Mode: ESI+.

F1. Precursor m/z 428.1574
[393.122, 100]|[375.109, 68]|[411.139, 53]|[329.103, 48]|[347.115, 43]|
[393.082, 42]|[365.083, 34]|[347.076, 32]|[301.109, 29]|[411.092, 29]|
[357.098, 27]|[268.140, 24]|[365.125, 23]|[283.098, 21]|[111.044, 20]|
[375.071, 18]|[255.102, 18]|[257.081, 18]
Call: C19H26NO10+; most likely C19H22O10 as [M+NH4]+. No structure assigned. Retention time: 103 s.

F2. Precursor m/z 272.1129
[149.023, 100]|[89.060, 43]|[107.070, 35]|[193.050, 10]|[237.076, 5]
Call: [M+NH4]+ of C12H14O6; best candidate, uncertain: 2-[2-(2-hydroxyethoxy)ethoxycarbonyl]benzoic acid, O=C(O)c1ccccc1C(=O)OCCOCCO. Class: Benzene and substituted derivatives. Estimated probability 0.65. Retention time: 270 s.
Assigned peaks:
  89.060 C4H9O2+ (loss of C8H9NO4)
  107.070 C4H11O3+ (loss of C8H7NO3)
  149.023 C8H5O3+ (loss of C4H13NO3)
  193.050 C10H9O4+ (loss of C2H9NO2)
  237.076 C12H13O5+ (loss of H2O + NH3)
Candidates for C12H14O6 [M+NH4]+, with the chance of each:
  2-[2-(2-hydroxyethoxy)ethoxycarbonyl]benzoic acid, O=C(O)c1ccccc1C(=O)OCCOCCO 0.65
  not listed 0.35

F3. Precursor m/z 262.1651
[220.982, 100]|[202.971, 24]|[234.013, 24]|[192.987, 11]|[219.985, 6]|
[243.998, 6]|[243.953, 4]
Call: Best ion formula, uncertain: C12H24NO5+. Another ion of the same compound would help confirm this. Some main peaks are unassigned, so the spectrum may be mixed. Retention time: 32 s.

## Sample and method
Source given for the study: environmental samples
Mass spectrometer: Q Exactive
Study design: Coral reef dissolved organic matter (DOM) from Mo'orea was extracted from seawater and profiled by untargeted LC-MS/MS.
Method: Q Exactive LC-MS/MS, PPL extract
Material: seawater DOM (PPL extract)
Setting: coral reef, Mo'orea
Title: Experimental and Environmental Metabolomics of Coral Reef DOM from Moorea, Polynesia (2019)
